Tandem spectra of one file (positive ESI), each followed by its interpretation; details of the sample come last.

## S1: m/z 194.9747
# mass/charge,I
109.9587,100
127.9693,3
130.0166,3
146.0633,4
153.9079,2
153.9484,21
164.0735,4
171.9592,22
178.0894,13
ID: Reads as inorganic or metal-containing ion. Estimated probability 0.80. Retention 0.6 min.

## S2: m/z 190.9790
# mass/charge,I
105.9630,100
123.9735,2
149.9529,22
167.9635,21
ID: Reads as inorganic or metal-containing ion. Estimated probability 0.80. Retention 0.6 min.

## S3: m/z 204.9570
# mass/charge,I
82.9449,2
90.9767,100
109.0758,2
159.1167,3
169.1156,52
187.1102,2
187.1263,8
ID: Reads as inorganic or metal-containing ion. This scan alone may not settle the call. Estimated probability 0.78. Retention 0.6 min.

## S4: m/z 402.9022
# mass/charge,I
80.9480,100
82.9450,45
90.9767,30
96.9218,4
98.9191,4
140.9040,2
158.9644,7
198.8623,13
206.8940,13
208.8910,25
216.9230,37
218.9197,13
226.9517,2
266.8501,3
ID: Reads as inorganic or metal-containing ion. Estimated probability 0.80. Retention 0.6 min.

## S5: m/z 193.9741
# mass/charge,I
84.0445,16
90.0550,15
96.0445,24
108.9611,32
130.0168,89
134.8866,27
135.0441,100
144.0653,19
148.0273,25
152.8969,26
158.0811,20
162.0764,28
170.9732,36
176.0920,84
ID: Formula: undetermined. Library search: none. Retention 0.6 min.

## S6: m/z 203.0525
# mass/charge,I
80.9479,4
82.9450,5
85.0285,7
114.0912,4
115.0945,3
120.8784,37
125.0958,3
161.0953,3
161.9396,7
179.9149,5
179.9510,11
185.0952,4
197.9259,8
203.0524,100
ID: Ion formula C6H12NaO6+; adduct and structure open. This scan alone may not settle the call. Retention 0.6 min.

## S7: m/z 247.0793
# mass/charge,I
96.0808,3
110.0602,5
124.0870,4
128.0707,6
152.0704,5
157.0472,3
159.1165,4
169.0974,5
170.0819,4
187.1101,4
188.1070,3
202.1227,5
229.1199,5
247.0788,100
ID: Ion formula probably C8H16NaO7+. This scan alone may not settle the call. Retention 0.7 min.

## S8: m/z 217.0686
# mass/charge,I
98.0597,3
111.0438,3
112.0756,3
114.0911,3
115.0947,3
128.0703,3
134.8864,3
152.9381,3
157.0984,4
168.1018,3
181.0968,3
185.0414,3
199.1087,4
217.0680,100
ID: Reads as inorganic or metal-containing ion. This scan alone may not settle the call. Estimated probability 0.78. Retention 0.7 min.

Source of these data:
Source given for the study: environmental samples
Acquired on: Q Exactive
Setting: Station M
Method: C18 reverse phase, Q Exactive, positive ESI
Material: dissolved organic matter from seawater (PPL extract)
Extract: solid phase extraction (PPL), methanol
Data set: Lab ETNP 2017 and 2018
Tags: DOM, marine metabolomes
